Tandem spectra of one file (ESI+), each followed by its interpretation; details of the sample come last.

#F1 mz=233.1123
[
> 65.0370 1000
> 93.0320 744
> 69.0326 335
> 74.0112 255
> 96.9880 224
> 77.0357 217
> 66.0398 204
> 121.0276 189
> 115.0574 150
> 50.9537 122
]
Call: Ion formula probably C13H17N2S+. A better scan would help confirm this. Some main peaks are unassigned, so the spectrum may be mixed. tR 112 s.

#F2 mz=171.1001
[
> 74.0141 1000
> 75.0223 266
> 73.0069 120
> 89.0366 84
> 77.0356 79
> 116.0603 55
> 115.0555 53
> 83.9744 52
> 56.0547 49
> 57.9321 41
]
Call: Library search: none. Candidate ion formulas, none certain: C9H15O3+ (54% of fragment height). tR 113 s.

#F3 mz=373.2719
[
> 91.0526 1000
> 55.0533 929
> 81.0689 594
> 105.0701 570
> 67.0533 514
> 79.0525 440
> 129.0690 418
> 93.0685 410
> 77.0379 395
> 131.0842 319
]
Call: Ion C24H37O3+, likely [M+H]+ of C24H36O3; structure open. tR 115 s.
Annotated peaks: 131.0842 = C10H11+ | 129.0690 = C10H9+ | 105.0701 = C8H9+ | 93.0685 = C7H9+ | 91.0526 = C7H7+ | 81.0689 = C6H9+ | 79.0525 = C6H7+ | 77.0379 = C6H5+ | 67.0533 = C5H7+ | 55.0533 = C4H7+

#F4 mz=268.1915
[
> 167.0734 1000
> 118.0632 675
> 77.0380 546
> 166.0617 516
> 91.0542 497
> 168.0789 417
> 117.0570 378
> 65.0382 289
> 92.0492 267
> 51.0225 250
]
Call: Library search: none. Formula: undetermined. Low-mass fragments fit 91.0542 C7H7+. tR 116 s.

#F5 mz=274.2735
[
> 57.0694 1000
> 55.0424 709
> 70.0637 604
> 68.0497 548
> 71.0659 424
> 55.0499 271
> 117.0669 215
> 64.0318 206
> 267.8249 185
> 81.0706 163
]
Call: [M+H]+ of C16H35NO2; probably Lauryldiethanolamine, CCCCCCCCCCCCN(CCO)CCO or a near isomer. Class: Organonitrogen compounds. tR 117 s.
Structure candidates for C16H35NO2 [M+H]+, most likely first: Lauryldiethanolamine, CCCCCCCCCCCCN(CCO)CCO (0.79) | not listed (0.21)
Annotated peaks: 81.0706 = C6H9+ (C10H27NO2 lost) | 70.0637 = C4H8N+ | 68.0497 = C4H6N+ | 57.0694 = C4H9+

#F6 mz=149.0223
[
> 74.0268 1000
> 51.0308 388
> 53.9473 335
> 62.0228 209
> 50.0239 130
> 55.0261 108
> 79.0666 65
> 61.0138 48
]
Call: Ion formula probably C8H5O3+. A better scan would help confirm this. Some main peaks are unassigned, so the spectrum may be mixed. tR 126 s.

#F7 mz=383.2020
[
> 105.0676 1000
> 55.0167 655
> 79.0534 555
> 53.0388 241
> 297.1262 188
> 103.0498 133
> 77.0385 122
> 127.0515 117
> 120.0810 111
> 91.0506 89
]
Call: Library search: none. Formula: undetermined. Low-mass fragments fit 120.0810 C8H10N+, 77.0385 C6H5+, 55.0167 C3H3O+, 53.0388 C4H5+. tR 130 s.

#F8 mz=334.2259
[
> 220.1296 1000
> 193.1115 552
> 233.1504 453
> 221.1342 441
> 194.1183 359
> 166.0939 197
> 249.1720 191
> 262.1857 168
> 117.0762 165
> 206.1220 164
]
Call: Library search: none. Formula: undetermined. tR 133 s.

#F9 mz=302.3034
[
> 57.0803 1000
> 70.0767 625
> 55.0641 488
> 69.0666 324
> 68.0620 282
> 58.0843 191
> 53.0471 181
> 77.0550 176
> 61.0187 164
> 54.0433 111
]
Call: Ion formula probably C18H40NO2+. A better scan would help confirm this. Some main peaks are unassigned, so the spectrum may be mixed. tR 135 s.

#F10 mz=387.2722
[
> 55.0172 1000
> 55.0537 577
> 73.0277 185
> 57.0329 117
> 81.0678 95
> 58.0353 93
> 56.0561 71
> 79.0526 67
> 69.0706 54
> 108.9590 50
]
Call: Ion formula probably C21H39O6+. tR 139 s.
Annotated peaks: 79.0526 = C6H7+ | 73.0277 = C3H5O2+ | 69.0706 = C5H9+ | 57.0329 = C3H5O+ | 55.0537 = C4H7+ | 55.0172 = C3H3O+

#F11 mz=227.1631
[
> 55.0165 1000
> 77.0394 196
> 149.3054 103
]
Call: Ion C13H23O3+, likely [M+H]+ of C13H22O3; structure open. tR 140 s.
Structure candidates for C13H22O3 [M+H]+, most likely first: 8-ethenoxyoctyl prop-2-enoate, C=COCCCCCCCCOC(=O)C=C (0.12) | not listed (0.88)
Annotated peaks: 77.0394 = C6H5+ (C7H18O3 lost) | 55.0165 = C3H3O+ (C10H20O2 lost)

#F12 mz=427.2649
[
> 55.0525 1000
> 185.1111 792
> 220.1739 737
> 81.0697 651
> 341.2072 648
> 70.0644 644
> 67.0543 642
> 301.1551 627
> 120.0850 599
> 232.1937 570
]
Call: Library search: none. Formula: undetermined. Low-mass fragments fit 81.0697 C6H9+, 70.0644 C4H8N+, 67.0543 C5H7+, 55.0525 C4H7+. tR 143 s.

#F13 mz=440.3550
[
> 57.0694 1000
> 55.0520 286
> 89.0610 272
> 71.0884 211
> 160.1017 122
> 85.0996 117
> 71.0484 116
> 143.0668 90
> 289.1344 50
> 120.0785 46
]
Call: Ion C22H50NO7+, likely [M+NH4]+ of C22H46O7; structure open. Class: Organooxygen compounds. tR 144 s.
Structure candidates for C22H46O7 [M+NH4]+, most likely first: CCCCCCCCCCOCCOCCOCCOCCOCCOCCO (0.50) | not listed (0.50)
Annotated peaks: 89.0610 = C4H9O2+ | 85.0996 = C6H13+ | 71.0484 = C4H7O+ | 57.0694 = C4H9+

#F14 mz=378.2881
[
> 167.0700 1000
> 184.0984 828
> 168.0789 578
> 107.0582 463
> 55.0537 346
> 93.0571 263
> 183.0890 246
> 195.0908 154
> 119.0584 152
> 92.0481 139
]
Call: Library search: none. Formula: undetermined. Low-mass fragments fit 55.0537 C4H7+. tR 152 s.

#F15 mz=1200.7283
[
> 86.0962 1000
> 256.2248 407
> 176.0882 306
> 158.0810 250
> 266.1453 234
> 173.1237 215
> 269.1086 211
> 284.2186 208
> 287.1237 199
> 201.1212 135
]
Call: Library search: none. Formula: undetermined. Low-mass fragments fit 86.0962 C5H12N+. tR 156 s.

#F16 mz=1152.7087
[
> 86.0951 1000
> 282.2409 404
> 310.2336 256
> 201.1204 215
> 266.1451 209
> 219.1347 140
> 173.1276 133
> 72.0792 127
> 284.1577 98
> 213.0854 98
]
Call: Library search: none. Formula: undetermined. Low-mass fragments fit 86.0951 C5H12N+, 72.0792 C4H10N+. tR 163 s.

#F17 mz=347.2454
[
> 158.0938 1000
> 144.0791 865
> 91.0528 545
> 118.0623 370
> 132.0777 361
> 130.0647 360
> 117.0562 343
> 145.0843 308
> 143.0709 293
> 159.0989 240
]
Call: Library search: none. Formula: undetermined. tR 168 s.

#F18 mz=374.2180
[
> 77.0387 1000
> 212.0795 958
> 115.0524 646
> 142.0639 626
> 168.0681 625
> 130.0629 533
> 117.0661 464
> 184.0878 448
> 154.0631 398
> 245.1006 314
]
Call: Ion C24H28N3O+, likely [M+H]+ of C24H27N3O; structure open. A better scan would help confirm this. tR 171 s.
Annotated peaks: 212.0795 = C12H10N3O+ (C12H18 lost) | 154.0631 = C11H8N+ | 142.0639 = C10H8N+ | 115.0524 = C9H7+ | 77.0387 = C6H5+

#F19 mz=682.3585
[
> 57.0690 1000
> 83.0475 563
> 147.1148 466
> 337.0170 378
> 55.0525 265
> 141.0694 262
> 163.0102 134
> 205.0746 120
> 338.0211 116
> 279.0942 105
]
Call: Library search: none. Formula: undetermined. Low-mass fragments fit 57.0690 C4H9+, 55.0525 C4H7+. tR 173 s.

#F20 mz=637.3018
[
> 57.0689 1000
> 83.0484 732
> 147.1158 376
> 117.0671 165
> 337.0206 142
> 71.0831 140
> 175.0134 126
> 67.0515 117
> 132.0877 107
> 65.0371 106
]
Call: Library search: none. Formula: undetermined. Low-mass fragments fit 57.0689 C4H9+. tR 175 s.

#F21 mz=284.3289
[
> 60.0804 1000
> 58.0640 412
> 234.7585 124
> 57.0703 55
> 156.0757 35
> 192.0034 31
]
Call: [M]+ of C19H42N; probably cetrimonium, CCCCCCCCCCCCCCCC[N+](C)(C)C or a near isomer. tR 175 s.
Structure candidates for C19H42N [M]+, most likely first: cetrimonium, CCCCCCCCCCCCCCCC[N+](C)(C)C (0.88) | not listed (0.12)
Annotated peaks: 60.0804 = C3H10N+ | 58.0640 = C3H8N+ | 57.0703 = C4H9+

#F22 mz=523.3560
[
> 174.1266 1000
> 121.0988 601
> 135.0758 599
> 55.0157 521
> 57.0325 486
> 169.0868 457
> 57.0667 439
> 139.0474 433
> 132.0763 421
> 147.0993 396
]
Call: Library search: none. Formula: undetermined. Low-mass fragments fit 57.0325 C3H5O+. tR 176 s.

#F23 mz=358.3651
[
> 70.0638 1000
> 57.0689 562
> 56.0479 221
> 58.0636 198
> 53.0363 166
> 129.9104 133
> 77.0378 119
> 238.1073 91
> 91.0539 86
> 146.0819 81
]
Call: Ion formula probably C22H48NO2+. tR 177 s.
Annotated peaks: 57.0689 = C4H9+

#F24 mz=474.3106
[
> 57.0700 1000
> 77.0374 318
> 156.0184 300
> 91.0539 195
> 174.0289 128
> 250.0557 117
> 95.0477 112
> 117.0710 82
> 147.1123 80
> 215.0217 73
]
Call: Ion formula probably C28H45NO3P+. tR 179 s.
Annotated peaks: 117.0710 = C9H9+ | 91.0539 = C7H7+ | 77.0374 = C6H5+ | 57.0700 = C4H9+

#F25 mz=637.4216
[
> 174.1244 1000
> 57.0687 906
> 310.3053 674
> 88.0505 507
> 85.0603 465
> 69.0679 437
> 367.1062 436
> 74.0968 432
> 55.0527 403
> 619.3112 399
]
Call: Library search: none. Formula: undetermined. Low-mass fragments fit 74.0968 C4H12N+, 57.0687 C4H9+, 55.0527 C4H7+. tR 182 s.

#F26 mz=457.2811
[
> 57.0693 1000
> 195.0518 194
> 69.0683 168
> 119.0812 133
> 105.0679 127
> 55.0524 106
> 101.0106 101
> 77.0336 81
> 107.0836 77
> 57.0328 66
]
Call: Ion formula probably C28H42O3P+. This ion alone may not settle the call. tR 183 s.
Annotated peaks: 107.0836 = C8H11+ | 105.0679 = C8H9+ | 69.0683 = C5H9+ | 57.0693 = C4H9+

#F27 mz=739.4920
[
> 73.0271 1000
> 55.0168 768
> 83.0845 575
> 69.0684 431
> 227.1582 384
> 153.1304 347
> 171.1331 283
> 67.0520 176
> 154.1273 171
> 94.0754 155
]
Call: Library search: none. Formula: undetermined. Low-mass fragments fit 83.0845 C6H11+, 73.0271 C3H5O2+, 69.0684 C5H9+, 55.0168 C3H3O+. tR 184 s.

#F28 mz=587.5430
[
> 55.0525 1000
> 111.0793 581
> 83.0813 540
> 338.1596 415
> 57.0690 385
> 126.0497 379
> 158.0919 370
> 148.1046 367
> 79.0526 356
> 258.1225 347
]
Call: Tentatively N-[2-(hexadecanoylamino)ethyl]octadecanamide, CCCCCCCCCCCCCCCCCC(=O)NCCNC(=O)CCCCCCCCCCCCCCC or a related isomer (C36H72N2O2, [M+Na]+). This ion alone may not settle the call. tR 184 s.
Annotated peaks: 57.0690 = C4H9+ | 55.0525 = C4H7+

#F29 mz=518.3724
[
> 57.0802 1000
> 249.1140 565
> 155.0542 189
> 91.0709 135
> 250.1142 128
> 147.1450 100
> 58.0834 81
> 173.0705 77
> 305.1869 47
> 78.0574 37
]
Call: Ion formula probably C31H53NO3P+. A better scan would help confirm this. Some main peaks are unassigned, so the spectrum may be mixed. tR 189 s.

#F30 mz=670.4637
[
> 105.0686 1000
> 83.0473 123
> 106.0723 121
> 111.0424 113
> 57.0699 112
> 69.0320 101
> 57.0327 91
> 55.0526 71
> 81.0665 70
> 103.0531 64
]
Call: Ion formula probably C40H64NO7+. tR 191 s.
Structure candidates for C40H60O7 [M+NH4]+, most likely first: CCCCCCCCCCCCCCCCCC(=O)OCC(O)C1OC(c2ccc(C)cc2)OC2COC(c3ccc(C)cc3)OC21 (0.38) | not listed (0.62)
Annotated peaks: 111.0424 = C6H7O2+ | 105.0686 = C8H9+ | 103.0531 = C8H7+ | 83.0473 = C5H7O+ | 69.0320 = C4H5O+ | 57.0699 = C4H9+ | 57.0327 = C3H5O+ | 55.0526 = C4H7+

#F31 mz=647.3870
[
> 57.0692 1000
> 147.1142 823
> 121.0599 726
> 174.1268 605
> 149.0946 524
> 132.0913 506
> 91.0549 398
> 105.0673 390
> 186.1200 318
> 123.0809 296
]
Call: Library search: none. Formula: undetermined. Low-mass fragments fit 57.0692 C4H9+. tR 191 s.

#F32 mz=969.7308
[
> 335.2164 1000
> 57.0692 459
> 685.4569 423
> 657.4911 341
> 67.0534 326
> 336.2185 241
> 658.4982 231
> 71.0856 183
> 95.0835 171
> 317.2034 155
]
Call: Ion formula probably C57H102NaO10+. tR 192 s.
Annotated peaks: 685.4569 = C39H66NaO8+ | 335.2164 = C18H32NaO4+ | 71.0856 = C5H11+ | 67.0534 = C5H7+ | 57.0692 = C4H9+

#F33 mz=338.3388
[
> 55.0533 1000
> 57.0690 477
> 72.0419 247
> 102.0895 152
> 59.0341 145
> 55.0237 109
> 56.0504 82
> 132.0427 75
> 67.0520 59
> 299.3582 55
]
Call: A weak lead: FA 22:1 amide, C22H43NO, [M+H]+. tR 192 s.
Annotated peaks: 102.0895 = C5H12NO+ | 57.0690 = C4H9+ | 56.0504 = C3H6N+ | 55.0533 = C4H7+

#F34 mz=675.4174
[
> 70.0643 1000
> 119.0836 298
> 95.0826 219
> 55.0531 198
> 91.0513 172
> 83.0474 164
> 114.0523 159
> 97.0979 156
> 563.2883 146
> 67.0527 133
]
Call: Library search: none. Formula: undetermined. Low-mass fragments fit 70.0643 C4H8N+, 55.0531 C4H7+. tR 193 s.

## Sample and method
Species: Antarctic bacteria
Mass spectrometer: Agilent QTOF
Run details: medium: CGA
Project: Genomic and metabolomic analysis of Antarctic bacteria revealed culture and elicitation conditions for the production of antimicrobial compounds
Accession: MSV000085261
